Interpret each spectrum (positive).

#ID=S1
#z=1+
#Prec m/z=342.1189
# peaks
[70.0655,48] <C4H8N+>
[72.0811,15] <C4H10N+>
[84.0810,14] <C5H10N+>
[85.0286,10] <C4H5O2+>
[86.0966,17] <C5H12N+>
[91.0544,7] <C7H7+>
[97.0285,12] <C5H5O2+>
[110.0715,100]
[116.0709,33] <C5H10NO2+>
[120.0811,49] <C8H10N+>
[124.0874,33]
[127.0395,9] <C6H7O3+>
[128.0281,13]
[129.0361,12]
[130.0440,13]
[130.0656,18] <C9H8N+>
[132.0813,11] <C9H10N+>
[144.0813,13] <C10H10N+>
[156.0769,10]
[162.0916,13] <C10H12NO+>
[166.0865,11] <C9H12NO2+>
[168.0769,19]
[183.1133,8]
[187.1083,8]
[201.1241,12]
[215.1391,9]
[260.0919,14] <C14H14NO4+ (CH6O4 lost)>
[278.1026,67] <C14H16NO5+ (CH2O2 + H2O lost)>
[279.1068,11]
[296.1132,23] <C14H18NO6+ (CH2O2 lost)>
[306.0976,73] <C15H16NO6+ (2 H2O lost)>
[307.1008,14]
[324.1081,84] <C15H18NO7+ (H2O lost)>
[324.1456,10]
[325.1121,14]
[342.1185,15] <precursor>
Ion C15H20NO8+, likely [M+H]+ of C15H19NO8; structure open. tR 36 s.
Chance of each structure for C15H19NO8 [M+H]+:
O=C(O)C(Cc1ccccc1)NC(=O)C1OC(O)C(O)C(O)C1O (in silico): 0.13
something else: 0.87

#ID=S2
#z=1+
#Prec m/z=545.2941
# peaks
[70.0655,100] <C4H8N+>
[71.0688,8]
[72.0811,45] <C4H10N+>
[84.0810,5] <C5H10N+>
[86.0966,25] <C5H12N+>
[87.0553,8] <C3H7N2O+>
[91.8894,7]
[110.0715,12] <C5H8N3+>
[115.0869,13] <C5H11N2O+>
[116.0708,6] <C5H10NO2+>
[120.0659,8] <C4H10NO3+>
[129.1027,8] <C6H13N2O+>
[157.0974,18] <C7H13N2O2+>
[159.1129,9] <C7H15N2O2+>
[167.0817,57] <C8H11N2O2+>
[169.0976,6] <C8H13N2O2+>
[173.1288,9] <C8H17N2O2+>
[185.0928,44] <C8H13N2O3+>
[186.0961,8]
[187.1076,6] <C8H15N2O3+>
[195.7813,5]
[201.1238,14] <C9H17N2O3+>
[203.1033,16] <C8H15N2O4+>
[209.1404,8] <C10H17N4O+>
[215.1387,7] <C10H19N2O3+>
[219.1340,12] <C9H19N2O4+>
[225.1231,5] <C11H17N2O3+>
[229.1547,7] <C11H21N2O3+>
[238.1549,5] <C12H20N3O2+>
[266.1501,20] <C13H20N3O3+>
[272.1603,7] <C12H22N3O4+>
[284.1607,11] <C13H22N3O4+>
[309.1558,8]
[403.2192,41] <C17H31N4O7+>
[404.2227,6]
[408.2245,17]
Ion C23H41N6O9+, likely [M+H]+ of C23H40N6O9; structure open. tR 50 s.

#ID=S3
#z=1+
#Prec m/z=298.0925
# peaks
[70.0655,5] <C4H8N+>
[72.0812,2]
[74.0240,9] <C2H4NO2+>
[84.0809,3]
[86.0965,5] <C5H12N+>
[87.0441,4] <C4H7O2+>
[88.0394,39] <C3H6NO2+>
[105.0701,3]
[110.0715,2]
[116.0345,22] <C4H6NO3+>
[120.0809,2]
[123.0443,73] <C7H7O2+>
[124.0477,6]
[134.0452,100] <C4H8NO4+>
[134.0967,2]
[135.0484,3]
[136.0622,3]
[137.0601,3]
[160.0758,2]
[165.0549,21] <C9H9O3+>
[166.0582,2]
[167.0566,5]
[178.0866,5] <C10H12NO2+>
[187.1080,5]
[194.0819,7] <C10H12NO3+>
[203.0821,2]
[204.0659,2]
[221.0922,6]
[222.0762,13] <C11H12NO4+ (C2H4O3 lost)>
[234.1129,3]
[236.0922,4]
[239.1025,4]
[246.0763,6]
[262.1076,5]
[264.0869,9]
[280.1174,4]
Likely 2-[3-(3,4-dihydroxyphenyl)propanoylamino]butanedioic acid, O=C(O)CC(NC(=O)CCc1ccc(O)c(O)c1)C(=O)O (C13H15NO7, [M+H]+). Likely class: Carboxylic acids and derivatives. tR 51 s.
Chance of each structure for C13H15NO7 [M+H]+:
2-[3-(3,4-dihydroxyphenyl)propanoylamino]butanedioic acid, O=C(O)CC(NC(=O)CCc1ccc(O)c(O)c1)C(=O)O: 0.72
2-[3-(2,3-dihydroxyphenyl)propanoylamino]butanedioic acid, O=C(O)CC(NC(=O)CCc1cccc(O)c1O)C(=O)O: 0.05
something else: 0.23

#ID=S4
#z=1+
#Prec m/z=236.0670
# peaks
[56.0500,3]
[61.0112,9]
[70.0655,4]
[84.0810,4]
[86.0966,8]
[105.0701,14] <C8H9+>
[120.0812,92] <C8H10N+>
[121.0844,3]
[126.0554,2]
[129.1027,2]
[130.0868,2]
[132.0812,3]
[134.0965,2]
[138.0556,3]
[142.0503,15] <C6H8NO3+ (C4H2N2O lost)>
[148.1125,5]
[149.0600,3]
[162.0665,10] <C8H8N3O+ (C2H2O3 lost)>
[166.0866,100]
[167.0900,3]
[170.0452,2]
[172.0760,2]
[174.1493,2]
[175.1234,2]
[176.1074,2]
[188.0558,6]
[190.0538,2]
[190.0616,10] <C9H8N3O2+ (CH2O2 lost)>
[191.1183,7]
[192.1025,8]
[194.1181,5]
[197.0676,3]
[218.0565,5] <C10H8N3O3+ (H2O lost)>
[218.0815,3]
[220.1337,2]
[236.0668,95] <precursor>
Tentative composition C10H10N3O4+. The call may need more than this one scan. tR 56 s.

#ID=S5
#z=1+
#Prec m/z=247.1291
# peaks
[56.0500,5] <C3H6N+>
[69.0703,3]
[70.0291,15] <C3H4NO+>
[70.0655,5] <C4H8N+>
[72.0812,11] <C4H10N+>
[74.0240,8] <C2H4NO2+>
[74.0604,8] <C3H8NO+>
[84.0446,3]
[84.0809,3]
[86.0966,100] <C5H12N+>
[87.0555,2]
[87.0999,5]
[88.0395,11] <C3H6NO2+>
[102.0550,2]
[104.0532,7]
[116.0709,20] <C5H10NO2+>
[118.0865,3]
[120.0813,2]
[124.0875,5]
[130.0502,2]
[132.1024,22] <C6H14NO2+>
[134.0816,47] <C5H12NO3+>
[141.1027,3]
[144.0660,9] <C6H10NO3+>
[155.1184,4] <C8H15N2O+ (C2H4O4 lost)>
[166.0865,4]
[183.1135,4] <C9H15N2O2+ (CH2O2 + H2O lost)>
[187.1080,3]
[201.1034,3]
[201.1240,29] <C9H17N2O3+ (CH2O2 lost)>
[202.1275,4]
[212.0921,3]
[224.9278,5]
[229.1185,5] <C10H17N2O4+ (H2O lost)>
[229.1550,11]
[247.1286,9] <precursor>
Ion C10H19N2O5+, likely [M+H]+ of C10H18N2O5; structure open. Likely class: Carboxylic acids and derivatives. tR 56 s.
Chance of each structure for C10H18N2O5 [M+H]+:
Asp-Ile, CCC(C)C(NC(=O)C(N)CC(=O)O)C(=O)O: 0.30
aspartylleucine, CC(C)CC(NC(=O)C(N)CC(=O)O)C(=O)O: 0.18
something else: 0.52

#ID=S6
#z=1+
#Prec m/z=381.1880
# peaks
[60.0449,25] <C2H6NO+>
[69.0340,7] <C4H5O+>
[70.0656,18] <C4H8N+>
[74.0605,8] <C3H8NO+>
[81.0339,6] <C5H5O+>
[84.0447,16] <C4H6NO+>
[84.0811,13] <C5H10N+>
[85.0288,10] <C4H5O2+>
[86.0603,7] <C4H8NO+>
[86.0966,81] <C5H12N+>
[87.0555,5] <C3H7N2O+>
[102.0552,58] <C4H8NO2+>
[116.0712,11] <C5H10NO2+>
[120.0810,43] <C8H10N+>
[126.0556,7] <C6H8NO2+>
[130.0658,8] <C9H8N+>
[132.1024,73] <C6H14NO2+>
[136.0762,55] <C8H10NO+>
[169.1343,7] <C9H17N2O+>
[173.1290,67] <C8H17N2O2+>
[174.1322,6]
[188.0713,11] <C11H10NO2+>
[197.1291,57] <C10H17N2O2+>
[198.1324,8]
[201.1245,16] <C9H17N2O3+>
[215.1395,8] <C10H19N2O3+>
[219.1343,100] <C9H19N2O4+>
[220.1378,13]
[234.1239,18]
[238.1557,7]
[243.1342,60] <C11H19N2O4+>
[249.1603,34] <C14H21N2O2+>
[261.1447,60] <C11H21N2O5+>
[262.1489,8]
[297.1450,33] <C14H21N2O5+ (CH8O4 lost)>
[298.1481,5]
Ion C15H29N2O9+, likely [M+H]+ of C15H28N2O9; structure open. tR 56 s.

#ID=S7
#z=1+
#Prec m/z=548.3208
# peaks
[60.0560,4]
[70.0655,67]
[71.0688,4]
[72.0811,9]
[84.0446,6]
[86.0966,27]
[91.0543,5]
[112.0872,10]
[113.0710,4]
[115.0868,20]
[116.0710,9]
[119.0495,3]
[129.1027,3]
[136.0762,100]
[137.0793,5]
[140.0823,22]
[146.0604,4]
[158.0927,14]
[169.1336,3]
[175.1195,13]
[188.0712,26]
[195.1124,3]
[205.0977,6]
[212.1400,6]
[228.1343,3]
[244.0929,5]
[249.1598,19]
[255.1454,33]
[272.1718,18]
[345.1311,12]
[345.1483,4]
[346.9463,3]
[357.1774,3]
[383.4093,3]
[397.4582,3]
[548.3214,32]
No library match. No confident formula. By mass alone: 158.0927 C6H12N3O2+, 140.0823 C6H10N3O+, 136.0762 C8H10NO+, 116.0710 C5H10NO2+, 115.0868 C5H11N2O+, 112.0872 C5H10N3+, 86.0966 C5H12N+, 84.0446 C4H6NO+, 72.0811 C4H10N+, 70.0655 C4H8N+. Possible markers: 136.0762 (tyrosine immonium), 86.0966 (leucine or isoleucine immonium), 70.0655 (proline immonium). tR 62 s.

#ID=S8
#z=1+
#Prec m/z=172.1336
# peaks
[55.0184,5] <C3H3O+>
[56.0500,8] <C3H6N+>
[61.0111,6]
[70.0655,7] <C4H8N+>
[72.0811,3]
[81.0701,4]
[86.0967,5] <C5H12N+ (C4H6O2 lost)>
[89.0710,4]
[89.9399,4]
[90.9033,3]
[93.0701,3]
[95.0856,6] <C7H11+ (C2H7NO2 lost)>
[98.0601,5] <C5H8NO+ (C4H10O lost)>
[100.1122,27] <C6H14N+ (C3H4O2 lost)>
[104.0530,16]
[109.1014,8] <C8H13+ (CH5NO2 lost)>
[113.0599,3]
[116.0709,3]
[119.0860,9] <C9H11+ (2 H2O + NH3 lost)>
[126.0917,4]
[128.1437,6] <C8H18N+ (CO2 lost)>
[130.9669,10]
[131.9301,4]
[137.0603,4]
[137.0966,39] <C9H13O+ (H2O + NH3 lost)>
[138.0998,5]
[142.1469,8]
[148.9773,15]
[149.9405,8]
[149.9614,4]
[150.0144,4]
[154.0866,4]
[154.1229,100] <C9H16NO+ (H2O lost)>
[155.1069,4]
[155.1262,8]
[172.1335,57] <precursor>
Likely gabapentin, NCC1(CC(=O)O)CCCCC1 or a close isomer (C9H17NO2, [M+H]+). tR 67 s.
Chance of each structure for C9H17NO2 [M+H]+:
gabapentin, NCC1(CC(=O)O)CCCCC1: 0.44
something else: 0.56

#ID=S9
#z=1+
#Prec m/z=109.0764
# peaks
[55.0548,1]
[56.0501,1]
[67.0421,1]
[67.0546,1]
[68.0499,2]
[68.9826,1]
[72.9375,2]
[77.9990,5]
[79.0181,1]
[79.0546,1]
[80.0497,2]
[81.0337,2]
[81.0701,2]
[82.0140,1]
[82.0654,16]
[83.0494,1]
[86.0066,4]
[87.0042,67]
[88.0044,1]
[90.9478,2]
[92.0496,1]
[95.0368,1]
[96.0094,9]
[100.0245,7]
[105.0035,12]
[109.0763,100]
Ion C6H9N2+, likely [M+H]+ of C6H8N2; structure open. tR 72 s.

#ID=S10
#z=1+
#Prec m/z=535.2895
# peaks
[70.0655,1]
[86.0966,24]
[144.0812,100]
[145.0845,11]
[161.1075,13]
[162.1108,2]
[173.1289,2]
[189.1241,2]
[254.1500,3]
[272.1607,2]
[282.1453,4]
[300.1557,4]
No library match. Ranked ion formulas (unconfirmed): C28H40N4NaO5+ 0.10. By mass alone: 161.1075 C10H13N2+, 144.0812 C10H10N+, 86.0966 C5H12N+. Possible markers: 86.0966 (leucine or isoleucine immonium). tR 78 s.

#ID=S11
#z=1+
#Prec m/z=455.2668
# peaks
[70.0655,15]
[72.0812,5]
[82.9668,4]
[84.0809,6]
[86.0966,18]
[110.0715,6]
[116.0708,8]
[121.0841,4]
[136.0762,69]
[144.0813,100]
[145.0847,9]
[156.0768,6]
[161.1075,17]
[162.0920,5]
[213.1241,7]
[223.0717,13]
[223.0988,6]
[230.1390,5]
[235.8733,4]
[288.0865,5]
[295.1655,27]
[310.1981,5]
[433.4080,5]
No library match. Ranked ion formulas (unconfirmed): C25H35N4O4+ 0.09. By mass alone: 161.1075 C10H13N2+, 156.0768 C6H10N3O2+, 144.0813 C10H10N+, 136.0762 C8H10NO+, 116.0708 C5H10NO2+, 110.0715 C5H8N3+, 86.0966 C5H12N+, 84.0809 C5H10N+, 70.0655 C4H8N+. Possible markers: 136.0762 (tyrosine immonium), 86.0966 (leucine or isoleucine immonium), 70.0655 (proline immonium). tR 87 s.

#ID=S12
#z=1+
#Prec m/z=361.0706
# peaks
[70.0656,13] <C4H8N+>
[72.0813,13] <C4H10N+>
[74.0605,8] <C3H8NO+>
[85.0287,12] <C4H5O2+>
[86.0966,71] <C5H12N+>
[88.0394,25] <C3H6NO2+>
[91.8907,8]
[116.0711,19] <C5H10NO2+>
[123.0081,7]
[127.0392,8] <C6H7O3+>
[130.0507,8] <C5H8NO3+>
[132.1025,27]
[144.0811,66] <C10H10N+>
[145.0847,10]
[156.0117,20] <C6H6NO2S+>
[161.1075,11] <C10H13N2+>
[162.0222,7] <C5H8NO3S+>
[164.1080,7] <C10H14NO+>
[185.0561,38] <C7H9N2O4+>
[200.1286,35]
[201.1241,11]
[203.0674,15] <C7H11N2O5+>
[213.0335,10] <C8H9N2O3S+>
[231.0618,10] <C8H11N2O6+>
[240.0327,41] <C10H10NO4S+>
[259.0386,74] <C9H11N2O5S+>
[268.0278,100] <C11H10NO5S+ (C2H7NO3 lost)>
[269.0314,14]
[298.1405,8]
[301.0493,52] <C11H13N2O6S+ (C2H4O2 lost)>
[302.0526,8]
[307.1652,23]
[309.1817,12]
[325.1768,16]
[343.0608,7] <C13H15N2O7S+ (H2O lost)>
[361.0709,16] <precursor>
Ion C13H17N2O8S+, likely [M+H]+ of C13H16N2O8S; structure open. tR 90 s.

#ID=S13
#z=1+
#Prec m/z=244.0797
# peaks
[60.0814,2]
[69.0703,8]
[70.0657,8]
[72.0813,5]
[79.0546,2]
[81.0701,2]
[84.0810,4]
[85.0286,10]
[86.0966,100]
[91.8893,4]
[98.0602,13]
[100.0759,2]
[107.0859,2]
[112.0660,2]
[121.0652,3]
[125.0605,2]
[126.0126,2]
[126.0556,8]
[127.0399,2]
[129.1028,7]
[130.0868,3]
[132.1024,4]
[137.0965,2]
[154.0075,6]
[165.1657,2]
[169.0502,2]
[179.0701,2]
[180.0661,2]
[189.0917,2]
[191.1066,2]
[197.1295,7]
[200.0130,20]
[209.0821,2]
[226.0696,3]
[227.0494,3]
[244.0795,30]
Tentative composition C9H11N5NaO2+. This ion alone may not settle the call. Much of the strong signal is not assigned to this ion. tR 92 s.

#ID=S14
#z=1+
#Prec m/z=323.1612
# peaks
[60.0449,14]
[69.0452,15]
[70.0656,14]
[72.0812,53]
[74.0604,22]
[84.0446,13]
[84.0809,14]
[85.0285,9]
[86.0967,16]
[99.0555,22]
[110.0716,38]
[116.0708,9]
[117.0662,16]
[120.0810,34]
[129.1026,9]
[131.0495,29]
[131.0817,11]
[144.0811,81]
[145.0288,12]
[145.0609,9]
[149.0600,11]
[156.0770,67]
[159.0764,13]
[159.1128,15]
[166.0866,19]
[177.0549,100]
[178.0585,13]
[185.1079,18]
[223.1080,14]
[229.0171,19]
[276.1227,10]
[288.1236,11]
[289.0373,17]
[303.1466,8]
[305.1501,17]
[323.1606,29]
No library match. No confident formula. Neutral losses: H2O to 305.1501, H2O + NH3 to 288.1236, C8H13NO5 to 120.0810. By mass alone: 159.1128 C7H15N2O2+, 159.0764 C6H11N2O3+, 156.0770 C6H10N3O2+, 145.0609 C5H9N2O3+, 144.0811 C10H10N+, 131.0817 C5H11N2O2+, 129.1026 C6H13N2O+, 120.0810 C8H10N+, 117.0662 C4H9N2O2+, 116.0708 C5H10NO2+, 110.0716 C5H8N3+, 99.0555 C4H7N2O+, 86.0967 C5H12N+, 85.0285 C4H5O2+, 84.0809 C5H10N+, 84.0446 C4H6NO+, 74.0604 C3H8NO+, 72.0812 C4H10N+, 70.0656 C4H8N+, 69.0452 C3H5N2+, 60.0449 C2H6NO+. Possible markers: 120.0810 (phenylalanine immonium), 110.0716 (histidine immonium), 86.0967 (leucine or isoleucine immonium). tR 98 s.

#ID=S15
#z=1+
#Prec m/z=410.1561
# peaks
[55.0601,5]
[70.0655,9] <C4H8N+>
[70.9537,5]
[72.0811,32] <C4H10N+>
[84.0446,22] <C4H6NO+>
[84.0811,7] <C5H10N+>
[86.0965,13] <C5H12N+>
[88.0395,11] <C3H6NO2+>
[91.8895,6]
[98.0603,7] <C5H8NO+>
[102.0552,20] <C4H8NO2+>
[110.9236,5]
[118.0866,24] <C5H12NO2+>
[120.0811,100] <C8H10N+>
[121.0845,10]
[123.0795,6]
[129.1019,5] <C6H13N2O+>
[136.0761,20] <C8H10NO+>
[139.0506,6] <C6H7N2O2+>
[166.0865,93] <C9H12NO2+>
[181.0611,31] <C8H9N2O3+>
[194.1787,5]
[199.0720,18] <C8H11N2O4+>
[213.1239,11] <C10H17N2O3+>
[214.8201,6]
[227.0665,21] <C9H11N2O5+>
[235.1080,9] <C12H15N2O3+>
[245.0775,8] <C9H13N2O6+>
[247.1082,7] <C13H15N2O3+>
[253.7965,6]
[265.1183,7] <C13H17N2O4+>
Likely Glu-Asp-Phe, NC(CCC(=O)O)C(=O)NC(CC(=O)O)C(=O)NC(Cc1ccccc1)C(=O)O or a close isomer (C18H23N3O8, [M+H]+). tR 101 s.
Chance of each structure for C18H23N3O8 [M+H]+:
Glu-Asp-Phe, NC(CCC(=O)O)C(=O)NC(CC(=O)O)C(=O)NC(Cc1ccccc1)C(=O)O: 0.72
something else: 0.28

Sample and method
Sample origin: Homo sapiens
MS platform: Q Exactive
Preparation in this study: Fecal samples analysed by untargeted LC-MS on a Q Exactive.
Clinical group: inflammatory bowel disease
Material: feces
Data set: IBD Stool Samples Metabolomics
MassIVE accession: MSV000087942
